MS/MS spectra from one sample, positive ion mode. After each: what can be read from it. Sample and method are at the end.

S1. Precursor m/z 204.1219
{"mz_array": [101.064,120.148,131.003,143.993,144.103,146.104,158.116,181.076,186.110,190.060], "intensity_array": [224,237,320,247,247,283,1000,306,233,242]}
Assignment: Ion formula C9H18NO4+; adduct and structure open. This scan alone may not settle the call. Much of the strong signal is not assigned to this ion. RT = 158 s

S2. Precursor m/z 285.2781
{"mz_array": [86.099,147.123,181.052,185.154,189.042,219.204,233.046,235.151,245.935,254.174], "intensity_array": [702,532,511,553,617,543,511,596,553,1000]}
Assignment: No annotation. RT = 158 s

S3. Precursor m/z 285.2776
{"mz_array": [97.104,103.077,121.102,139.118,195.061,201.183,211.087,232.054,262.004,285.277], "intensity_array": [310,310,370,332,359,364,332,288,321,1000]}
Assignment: Tentative composition C18H37O2+. This scan alone may not settle the call. Much of the strong signal is not assigned to this ion. RT = 160 s

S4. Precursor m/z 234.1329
{"mz_array": [111.043,155.069,156.072,169.958,173.083,174.089,208.780,216.113,217.107,218.107], "intensity_array": [165,160,46,48,254,48,45,43,1000,110], "ion": ["C6H7O2+","C8H11O3+ (loss of C2H9NO2)","","","","","","","C10H17O5+ (loss of NH3)",""]}
Assignment: [M+NH4]+ of C10H16O5; a weak lead is Lactone G (AA-DEG), O=C1CCCCC(=O)OCCOCCO1 or something close to it. This scan alone may not settle the call. RT = 162 s.
Possible structures for C10H16O5 [M+NH4]+ (probability): Lactone G (AA-DEG), O=C1CCCCC(=O)OCCOCCO1 (44%); 6-O-ethenyl 1-O-(2-hydroxyethyl) hexanedioate, C=COC(=O)CCCCC(=O)OCCO (3%); 6-(2-ethenoxyethoxy)-6-oxohexanoic acid, C=COCCOC(=O)CCCCC(=O)O (3%); not listed (50%)

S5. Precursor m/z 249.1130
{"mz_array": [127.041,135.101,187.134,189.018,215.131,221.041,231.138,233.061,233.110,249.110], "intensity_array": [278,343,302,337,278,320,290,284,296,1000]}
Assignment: Tentative composition C14H17O4+. This scan alone may not settle the call. Much of the strong signal is not assigned to this ion. RT = 162 s

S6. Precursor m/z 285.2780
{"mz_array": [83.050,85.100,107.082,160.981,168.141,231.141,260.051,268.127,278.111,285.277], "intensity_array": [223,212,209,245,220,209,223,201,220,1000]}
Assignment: Tentative composition C18H37O2+. This scan alone may not settle the call. Much of the strong signal is not assigned to this ion. RT = 163 s

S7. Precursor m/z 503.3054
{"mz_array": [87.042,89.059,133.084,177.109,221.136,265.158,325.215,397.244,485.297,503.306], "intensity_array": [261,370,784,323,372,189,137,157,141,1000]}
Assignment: Likely undecaethylene glycol, OCCOCCOCCOCCOCCOCCOCCOCCOCCOCCOCCO (C22H46O12, [M+H]+). RT = 165 s

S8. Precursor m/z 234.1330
{"mz_array": [89.027,101.058,111.045,129.055,155.068,173.080,174.082,217.106,218.110,219.106], "intensity_array": [77,60,104,66,111,321,64,1000,186,66], "ion": ["","","C6H7O2+","C6H9O3+","","C8H13O4+ (loss of C2H7NO)","","C10H17O5+ (loss of NH3)","",""]}
Assignment: [M+NH4]+ of C10H16O5; best candidate, uncertain: Lactone G (AA-DEG), O=C1CCCCC(=O)OCCOCCO1. This scan alone may not settle the call. RT = 166 s.
Possible structures for C10H16O5 [M+NH4]+ (probability): Lactone G (AA-DEG), O=C1CCCCC(=O)OCCOCCO1 (60%); 6-(2-ethenoxyethoxy)-6-oxohexanoic acid, C=COCCOC(=O)CCCCC(=O)O (3%); not listed (37%)

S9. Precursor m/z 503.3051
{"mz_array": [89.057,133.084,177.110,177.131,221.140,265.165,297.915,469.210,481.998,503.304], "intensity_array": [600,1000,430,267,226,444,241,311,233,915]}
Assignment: Likely undecaethylene glycol, OCCOCCOCCOCCOCCOCCOCCOCCOCCOCCOCCO (C22H46O12, [M+H]+). Much of the strong signal is not assigned to this ion. RT = 166 s

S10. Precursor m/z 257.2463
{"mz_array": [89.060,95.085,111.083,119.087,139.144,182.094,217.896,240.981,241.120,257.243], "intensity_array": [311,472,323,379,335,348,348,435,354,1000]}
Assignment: Fragments with one fitting formula: 89.060 C4H9O2+. RT = 168 s

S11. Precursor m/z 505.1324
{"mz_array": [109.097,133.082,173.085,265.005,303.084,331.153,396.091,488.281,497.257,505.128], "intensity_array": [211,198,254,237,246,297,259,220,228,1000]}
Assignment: Tentative composition C22H26NaO12+. Another ion of the same compound would help confirm this. Much of the strong signal is not assigned to this ion. RT = 171 s

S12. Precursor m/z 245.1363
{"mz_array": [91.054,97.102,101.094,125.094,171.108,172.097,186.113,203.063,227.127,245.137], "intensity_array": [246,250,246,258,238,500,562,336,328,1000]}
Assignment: Tentative composition C12H21O5+. This scan alone may not settle the call. Much of the strong signal is not assigned to this ion. RT = 172 s

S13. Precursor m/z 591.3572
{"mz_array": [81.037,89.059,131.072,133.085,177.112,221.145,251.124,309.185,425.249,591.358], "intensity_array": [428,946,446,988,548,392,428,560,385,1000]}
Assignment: Ion formula C26H55O14+; adduct and structure open. This scan alone may not settle the call. Much of the strong signal is not assigned to this ion. RT = 174 s

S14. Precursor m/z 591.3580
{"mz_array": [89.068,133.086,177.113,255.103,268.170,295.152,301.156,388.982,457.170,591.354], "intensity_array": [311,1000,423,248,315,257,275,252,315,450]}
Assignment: [M+H]+ of C26H54O14; best candidate, uncertain: HO-PEG13-OH, OCCOCCOCCOCCOCCOCCOCCOCCOCCOCCOCCOCCOCCO. RT = 176 s

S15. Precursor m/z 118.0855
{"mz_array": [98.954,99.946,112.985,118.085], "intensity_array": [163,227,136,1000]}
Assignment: Tentative composition C5H12NO2+. This scan alone may not settle the call. RT = 176 s

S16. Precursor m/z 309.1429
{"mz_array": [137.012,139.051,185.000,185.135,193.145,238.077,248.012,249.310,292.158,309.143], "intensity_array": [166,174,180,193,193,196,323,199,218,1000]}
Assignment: Tentative composition C15H21N2O5+. This scan alone may not settle the call. Much of the strong signal is not assigned to this ion. RT = 179 s

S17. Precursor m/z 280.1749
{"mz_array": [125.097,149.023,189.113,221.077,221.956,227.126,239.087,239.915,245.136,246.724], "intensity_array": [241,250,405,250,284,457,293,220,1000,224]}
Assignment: Tentative composition C12H26NO6+. RT = 180 s

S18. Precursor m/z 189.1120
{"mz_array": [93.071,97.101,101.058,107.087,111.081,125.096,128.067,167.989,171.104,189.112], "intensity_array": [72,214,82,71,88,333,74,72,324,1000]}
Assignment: Ion C9H17O4+, likely [M+H]+ of C9H16O4; structure open. RT = 184 s

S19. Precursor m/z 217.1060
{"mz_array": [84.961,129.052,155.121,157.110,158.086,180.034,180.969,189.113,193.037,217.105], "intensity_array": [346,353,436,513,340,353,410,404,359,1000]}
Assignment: Tentative composition C10H17O5+. This scan alone may not settle the call. Much of the strong signal is not assigned to this ion. RT = 184 s

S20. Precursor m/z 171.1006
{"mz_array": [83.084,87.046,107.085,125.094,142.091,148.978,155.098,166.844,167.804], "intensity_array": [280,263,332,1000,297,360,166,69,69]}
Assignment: Tentative composition C9H15O3+. RT = 185 s

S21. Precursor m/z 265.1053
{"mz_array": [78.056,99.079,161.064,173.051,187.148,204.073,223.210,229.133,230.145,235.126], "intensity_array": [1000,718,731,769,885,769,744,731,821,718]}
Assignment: Tentative composition C14H17O5+. This scan alone may not settle the call. Much of the strong signal is not assigned to this ion. RT = 185 s

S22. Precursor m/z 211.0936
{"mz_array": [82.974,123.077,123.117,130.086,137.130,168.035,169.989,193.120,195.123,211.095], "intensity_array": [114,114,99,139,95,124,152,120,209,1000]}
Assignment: Ion formula C9H16NaO4+; adduct and structure open. Another ion of the same compound would help confirm this. RT = 187 s

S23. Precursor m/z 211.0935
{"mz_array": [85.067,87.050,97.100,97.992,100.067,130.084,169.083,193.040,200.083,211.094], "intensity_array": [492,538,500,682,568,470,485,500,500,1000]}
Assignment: Ion formula C9H16NaO4+; adduct and structure open. Another ion of the same compound would help confirm this. Much of the strong signal is not assigned to this ion. RT = 188 s

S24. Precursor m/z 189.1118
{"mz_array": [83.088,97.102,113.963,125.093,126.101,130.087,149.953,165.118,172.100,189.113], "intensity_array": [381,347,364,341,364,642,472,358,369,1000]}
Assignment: Ion formula C9H17O4+; adduct and structure open. This scan alone may not settle the call. Much of the strong signal is not assigned to this ion. RT = 189 s

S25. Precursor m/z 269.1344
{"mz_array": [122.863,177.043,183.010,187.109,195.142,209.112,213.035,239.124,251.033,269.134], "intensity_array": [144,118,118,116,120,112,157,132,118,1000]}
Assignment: Neutral losses: CH2O to 239.124, C2H4O2 to 209.112. RT = 189 s

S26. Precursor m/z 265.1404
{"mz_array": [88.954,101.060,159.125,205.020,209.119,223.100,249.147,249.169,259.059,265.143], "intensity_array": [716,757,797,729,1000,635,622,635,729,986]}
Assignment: Tentative composition C13H22NaO4+. Another ion of the same compound would help confirm this. Much of the strong signal is not assigned to this ion. RT = 189 s

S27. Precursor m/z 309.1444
{"mz_array": [97.065,121.043,139.039,165.083,223.843,290.867,290.997,291.134,292.135,309.142], "intensity_array": [99,104,115,108,125,108,131,1000,241,709], "ion": ["C6H9O+","","C7H7O3+","","","","","C15H19N2O4+ (loss of H2O)","","C15H21N2O5+ (precursor)"]}
Assignment: Tentative composition C15H21N2O5+. This scan alone may not settle the call. RT = 192 s.
Possible structures for C15H20N2O5 [M+H]+ (probability): 2-[3-(3-nitroanilino)-3-oxopropyl]hexanoic acid, CCCCC(CCC(=O)Nc1cccc([N+](=O)[O-])c1)C(=O)O (29%); not listed (71%)

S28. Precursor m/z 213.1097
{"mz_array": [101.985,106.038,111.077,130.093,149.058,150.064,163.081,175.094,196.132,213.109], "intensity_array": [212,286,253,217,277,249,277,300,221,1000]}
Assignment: Ion formula C9H18NaO4+; adduct and structure open. Another ion of the same compound would help confirm this. RT = 195 s

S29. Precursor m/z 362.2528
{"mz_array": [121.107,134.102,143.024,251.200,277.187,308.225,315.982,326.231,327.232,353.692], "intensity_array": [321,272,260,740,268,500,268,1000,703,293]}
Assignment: Tentative composition C18H36NO6+. This scan alone may not settle the call. Much of the strong signal is not assigned to this ion. RT = 196 s

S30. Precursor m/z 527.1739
{"mz_array": [123.119,170.057,181.049,185.080,193.051,197.108,199.080,283.150,331.161,343.100], "intensity_array": [106,122,1000,235,110,111,134,117,113,164], "ion": ["","","C9H9O4+","C9H13O4+","","","C6H15O7+","C22H19+","","C15H19O9+"]}
Assignment: Tentative composition C24H31O13+. RT = 196 s

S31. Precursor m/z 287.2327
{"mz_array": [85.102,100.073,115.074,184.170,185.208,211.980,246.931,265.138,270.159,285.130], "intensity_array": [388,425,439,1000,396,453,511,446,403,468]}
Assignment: Tentative composition C15H31N2O3+. This scan alone may not settle the call. Much of the strong signal is not assigned to this ion. RT = 196 s

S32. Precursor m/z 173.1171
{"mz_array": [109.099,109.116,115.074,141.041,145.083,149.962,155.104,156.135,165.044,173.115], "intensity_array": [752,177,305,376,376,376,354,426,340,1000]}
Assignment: Ion C9H17O3+, likely [M+H]+ of C9H16O3; structure open. RT = 198 s

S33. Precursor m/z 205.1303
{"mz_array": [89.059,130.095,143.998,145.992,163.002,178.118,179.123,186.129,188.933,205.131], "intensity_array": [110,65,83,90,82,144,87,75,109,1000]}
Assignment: Tentative composition C10H18N2NaO+. This scan alone may not settle the call. RT = 198 s

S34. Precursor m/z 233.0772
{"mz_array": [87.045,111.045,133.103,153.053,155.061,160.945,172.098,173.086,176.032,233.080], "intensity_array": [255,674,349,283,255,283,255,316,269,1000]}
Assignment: Tentative composition C11H14NaO4+. Another ion of the same compound would help confirm this. RT = 198 s

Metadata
Organism or sample type: Homo sapiens
Instrument: maXis
Clinical group: healthy
Treatment: personal products before study
Material: skin swab, Face
Method: C18 positive ESI, maXis Q-TOF
Time: week 0
Study: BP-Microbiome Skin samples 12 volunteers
